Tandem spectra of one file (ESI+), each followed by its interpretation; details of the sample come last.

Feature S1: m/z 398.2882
119.0850:1.000 "C9H11+"
120.0884:0.575
133.0643:0.422 "C9H9O+"
134.0674:0.150
213.0543:0.056
Which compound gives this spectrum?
Ion formula probably C22H40NO5+. This scan alone may not settle the call. Confidence 0.74. Elutes at 12.1 min.

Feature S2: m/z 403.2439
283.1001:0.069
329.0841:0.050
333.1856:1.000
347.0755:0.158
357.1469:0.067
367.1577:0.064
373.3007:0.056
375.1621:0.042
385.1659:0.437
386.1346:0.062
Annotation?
Ion formula probably C22H36NaO5+. This ion alone may not settle the call. Elutes at 12.1 min.

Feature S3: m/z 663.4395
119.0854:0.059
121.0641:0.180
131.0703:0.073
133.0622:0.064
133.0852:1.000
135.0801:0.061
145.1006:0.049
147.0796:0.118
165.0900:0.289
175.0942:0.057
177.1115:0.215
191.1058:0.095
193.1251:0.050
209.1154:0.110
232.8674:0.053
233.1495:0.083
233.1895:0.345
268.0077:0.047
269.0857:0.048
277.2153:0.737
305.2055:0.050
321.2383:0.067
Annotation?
Small ions: 135.0801 C9H11O+, 131.0703 C6H11O3+, 121.0641 C8H9O+, 119.0854 C9H11+. Elutes at 13.9 min.

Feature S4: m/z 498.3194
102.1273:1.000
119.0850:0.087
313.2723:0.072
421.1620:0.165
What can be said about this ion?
Small ions: 119.0850 C9H11+, 102.1273 C6H16N+. Elutes at 12.6 min.

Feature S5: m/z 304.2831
118.0858:0.012 "C5H12NO2+"
122.0807:0.129 "C4H12NO3+"
256.2625:0.104 "C16H34NO+"
286.2731:0.011 "C17H36NO2+"
304.2835:1.000 "precursor"
What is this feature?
Tentatively N,N-bis(2-hydroxyethyl)tridecan-1-amine oxide, CCCCCCCCCCCCC[N+]([O-])(CCO)CCO or a related isomer (C17H37NO3, [M+H]+). Class: Organonitrogen compounds. Confidence 0.52. Elutes at 13.9 min.
Possible structures for C17H37NO3 [M+H]+ (probability): 0.39 N,N-bis(2-hydroxyethyl)tridecan-1-amine oxide, CCCCCCCCCCCCC[N+]([O-])(CCO)CCO; 0.61 not listed

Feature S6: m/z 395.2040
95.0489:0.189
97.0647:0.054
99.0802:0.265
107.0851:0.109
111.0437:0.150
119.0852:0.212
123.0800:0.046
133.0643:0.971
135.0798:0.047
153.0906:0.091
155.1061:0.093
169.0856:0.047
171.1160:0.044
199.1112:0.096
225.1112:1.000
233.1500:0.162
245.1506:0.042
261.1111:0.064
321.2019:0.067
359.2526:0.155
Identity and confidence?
Candidate ion formulas, none certain: C21H31O7+ (score 0.66, explains 84%). Top candidate: [M+H]+ of C21H30O7. Under C21H31O7+: fragments: 261.1111 C15H17O4+, 225.1112 C12H17O4+, 199.1112 C14H15O+, 171.1160 C13H15+, 169.0856 C9H13O3+, 155.1061 C9H15O2+, 153.0906 C9H13O2+, 135.0798 C9H11O+, 133.0643 C9H9O+, 123.0800 C8H11O+, 119.0852 C9H11+, 111.0437 C6H7O2+, 107.0851 C8H11+, 99.0802 C6H11O+, 97.0647 C6H9O+, 95.0489 C6H7O+. Elutes at 12.2 min.

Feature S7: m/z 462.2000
97.0280:0.043 "C5H5O2+"
119.0851:1.000 "C9H11+"
120.0883:0.553
121.0914:0.109
133.0642:0.382 "C9H9O+"
134.0674:0.206
135.0795:0.100 "C9H11O+"
136.0827:0.058
150.0671:0.052
347.2536:0.095
391.2794:0.361
392.2827:0.198
What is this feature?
Ion formula probably C26H28N3O5+. This scan alone may not settle the call. Confidence 0.78. Elutes at 12.9 min.

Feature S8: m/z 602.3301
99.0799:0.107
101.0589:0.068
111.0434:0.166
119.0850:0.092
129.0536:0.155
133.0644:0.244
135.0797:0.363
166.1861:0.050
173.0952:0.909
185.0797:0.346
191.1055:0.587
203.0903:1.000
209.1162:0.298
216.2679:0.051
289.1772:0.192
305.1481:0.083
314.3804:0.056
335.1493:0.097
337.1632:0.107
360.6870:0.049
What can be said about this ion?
Candidate ion formulas, none certain: C33H48NO9+ (score 0.58, explains 82%). Under C33H48NO9+: assigned ions: 337.1632 C18H25O6+, 209.1162 C12H17O3+, 203.0903 C9H15O5+, 191.1055 C12H15O2+, 185.0797 C9H13O4+, 173.0952 C12H13O+, 135.0797 C9H11O+, 133.0644 C9H9O+, 129.0536 C6H9O3+, 119.0850 C9H11+, 111.0434 C6H7O2+, 101.0589 C5H9O2+, 99.0799 C6H11O+. Elutes at 12.5 min.

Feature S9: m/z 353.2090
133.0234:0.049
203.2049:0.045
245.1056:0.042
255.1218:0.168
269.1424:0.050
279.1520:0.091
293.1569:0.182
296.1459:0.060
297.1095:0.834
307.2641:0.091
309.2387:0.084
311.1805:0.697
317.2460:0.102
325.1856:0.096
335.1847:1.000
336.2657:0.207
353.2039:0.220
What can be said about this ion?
The ion is C23H29O3+. This scan alone may not settle the call. Some main peaks are unassigned, so the spectrum may be mixed. Elutes at 13.4 min.

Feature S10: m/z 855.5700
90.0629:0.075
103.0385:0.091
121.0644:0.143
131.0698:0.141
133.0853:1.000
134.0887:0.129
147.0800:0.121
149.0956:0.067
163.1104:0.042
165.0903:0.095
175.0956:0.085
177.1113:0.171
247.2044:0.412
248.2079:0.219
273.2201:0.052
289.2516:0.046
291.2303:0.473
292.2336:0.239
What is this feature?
Small ions: 149.0956 C10H13O+, 133.0853 C6H13O3+, 131.0698 C6H11O3+, 121.0644 C8H9O+, 103.0385 C4H7O3+. Elutes at 13.9 min.

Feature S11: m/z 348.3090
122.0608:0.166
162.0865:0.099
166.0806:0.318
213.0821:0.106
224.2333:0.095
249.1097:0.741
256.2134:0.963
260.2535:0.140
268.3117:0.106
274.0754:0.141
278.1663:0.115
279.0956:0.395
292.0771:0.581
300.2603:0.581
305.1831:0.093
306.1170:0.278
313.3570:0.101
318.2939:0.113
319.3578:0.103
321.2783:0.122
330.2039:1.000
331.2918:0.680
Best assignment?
The ion is C19H42NO4+. This scan alone may not settle the call. Elutes at 12.9 min.

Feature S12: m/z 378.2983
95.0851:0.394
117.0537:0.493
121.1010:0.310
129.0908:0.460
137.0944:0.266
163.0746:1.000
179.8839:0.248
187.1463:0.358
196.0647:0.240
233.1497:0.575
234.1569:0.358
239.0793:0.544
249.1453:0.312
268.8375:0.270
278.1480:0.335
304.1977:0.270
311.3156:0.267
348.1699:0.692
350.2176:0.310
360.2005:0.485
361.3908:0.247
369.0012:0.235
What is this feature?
The ion is C23H40NO3+. Elutes at 12.8 min.

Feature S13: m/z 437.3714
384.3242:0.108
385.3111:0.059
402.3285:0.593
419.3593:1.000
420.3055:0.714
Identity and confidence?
Ion formula probably C26H49N2O3+. This scan alone may not settle the call. Elutes at 13.1 min.

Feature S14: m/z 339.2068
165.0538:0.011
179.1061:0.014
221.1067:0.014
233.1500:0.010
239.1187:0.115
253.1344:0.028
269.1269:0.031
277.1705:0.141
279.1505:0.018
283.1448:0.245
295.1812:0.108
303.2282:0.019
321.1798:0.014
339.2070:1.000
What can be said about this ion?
Mass differences fit C4H8 to 283.1448. Candidate ion formulas, none certain: C19H32O3P+ (score 0.09, explains 77%). Elutes at 13.4 min.

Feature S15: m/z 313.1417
91.0538:1.000 "C7H7+"
147.1163:0.090 "C11H15+"
149.0226:0.605 "C8H5O3+"
173.1310:0.080 "C13H17+"
211.1470:0.095 "C16H19+"
225.1624:0.139 "C17H21+"
257.1333:0.059
267.2094:0.338
295.1669:0.114
295.2031:0.097
313.1374:0.113
What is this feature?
[M+H]+ of C19H20O4; probably Benzyl butyl phthalate, CCCCOC(=O)c1ccccc1C(=O)OCc1ccccc1 or a near isomer. Class: Benzene and substituted derivatives. Confidence 0.71. Elutes at 13.4 min.
Possible structures for C19H20O4 [M+H]+ (probability): 0.71 Benzyl butyl phthalate, CCCCOC(=O)c1ccccc1C(=O)OCc1ccccc1; 0.29 not listed

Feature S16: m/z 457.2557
119.0850:0.511 "C9H11+"
133.1005:0.121 "C10H13+"
161.1317:1.000 "C12H17+"
245.1482:0.157
440.3083:0.050
What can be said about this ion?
Ion formula probably C27H37O6+. This scan alone may not settle the call. Confidence 0.77. Elutes at 13.3 min.

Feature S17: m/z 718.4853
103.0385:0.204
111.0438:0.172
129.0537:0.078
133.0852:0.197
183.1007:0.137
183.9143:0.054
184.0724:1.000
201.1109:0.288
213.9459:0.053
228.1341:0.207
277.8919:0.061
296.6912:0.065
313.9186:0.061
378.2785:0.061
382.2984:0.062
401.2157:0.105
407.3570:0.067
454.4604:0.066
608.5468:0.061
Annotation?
Candidate ion formulas, none certain: C41H68NO9+ (score 0.66, explains 71%); C34H73NO12P+ (score 0.08, explains 78%). Top candidate: [M+H]+ of C41H67NO9. Under C41H68NO9+: fragment formulas: 454.4604 C29H60NO2+, 401.2157 C20H33O8+, 378.2785 C26H36NO+, 201.1109 C10H17O4+, 183.1007 C10H15O3+, 129.0537 C6H9O3+, 111.0438 C6H7O2+, 103.0385 C4H7O3+. Elutes at 13.2 min.

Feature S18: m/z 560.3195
101.0594:0.114 "C5H9O2+"
111.0435:0.390 "C6H7O2+"
119.0850:0.095 "C9H11+"
129.0539:0.371 "C6H9O3+"
173.0951:0.647 "C12H13O+"
185.0799:0.225 "C9H13O4+"
185.1163:0.170 "C10H17O3+"
191.1057:1.000 "C12H15O2+"
259.1526:0.055 "C13H23O5+"
305.1531:0.071 "C21H21O2+"
323.1625:0.070 "C21H23O3+"
Identity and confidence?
Likely formula C31H42O8 ([M+NH4]+, ion C31H46NO8+). Class: Benzene and substituted derivatives. Confidence 0.72. Elutes at 12.5 min.

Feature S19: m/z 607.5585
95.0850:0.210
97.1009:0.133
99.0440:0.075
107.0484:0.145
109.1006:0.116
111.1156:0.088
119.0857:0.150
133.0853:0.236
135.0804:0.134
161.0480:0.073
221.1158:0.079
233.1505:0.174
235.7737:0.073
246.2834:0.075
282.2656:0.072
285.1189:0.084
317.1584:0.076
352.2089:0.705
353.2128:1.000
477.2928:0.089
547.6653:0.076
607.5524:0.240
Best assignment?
Small ions: 135.0804 C9H11O+, 133.0853 C6H13O3+, 119.0857 C9H11+, 111.1156 C8H15+, 109.1006 C8H13+, 99.0440 C5H7O2+, 97.1009 C7H13+, 95.0850 C7H11+. Elutes at 13.3 min.

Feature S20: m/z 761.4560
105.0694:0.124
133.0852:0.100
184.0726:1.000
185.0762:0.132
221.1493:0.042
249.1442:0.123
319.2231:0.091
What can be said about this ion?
Small ions: 133.0852 C6H13O3+, 105.0694 C8H9+. Elutes at 13.0 min.

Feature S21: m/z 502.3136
102.1275:0.259 "C6H16N+"
106.9086:0.114
107.0491:0.180 "C7H7O+"
109.9280:0.129
119.0849:0.604 "C9H11+"
121.0280:0.713 "C7H5O2+"
121.0643:0.126 "C8H9O+"
133.0645:0.211 "C9H9O+"
133.0851:0.659
173.0933:0.132
216.7835:0.113
221.1155:1.000 "C13H17O3+"
221.1508:0.221
222.1501:0.146
233.1494:0.204
265.1436:0.223 "C15H21O4+"
285.1312:0.116 "C14H21O6+"
293.1692:0.179
409.1051:0.326
420.3302:0.138
456.2775:0.123
458.3327:0.114
What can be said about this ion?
Ion formula probably C29H44NO6+. Confidence 0.51. Elutes at 12.2 min.

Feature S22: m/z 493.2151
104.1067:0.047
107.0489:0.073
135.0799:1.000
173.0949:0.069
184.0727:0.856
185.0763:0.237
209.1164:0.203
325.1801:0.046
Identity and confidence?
Small ions: 135.0799 C9H11O+, 107.0489 C7H7O+. Candidate ion formulas, none certain: C24H33N2O9+ (score 0.39, explains 86%). Elutes at 13.5 min.

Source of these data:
Species: Homo sapiens
Mass spectrometer: LTQ Orbitrap Velos
Preparation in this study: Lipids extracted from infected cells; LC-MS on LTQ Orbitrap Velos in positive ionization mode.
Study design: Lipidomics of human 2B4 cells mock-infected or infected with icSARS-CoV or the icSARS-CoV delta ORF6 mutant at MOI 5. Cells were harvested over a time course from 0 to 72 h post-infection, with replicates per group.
Treatment: icSARS-CoV infection
Dose: MOI 5
Method: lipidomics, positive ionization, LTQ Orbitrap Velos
Material: cells
Time: 0 h post-infection
Strain: 2B4
Title: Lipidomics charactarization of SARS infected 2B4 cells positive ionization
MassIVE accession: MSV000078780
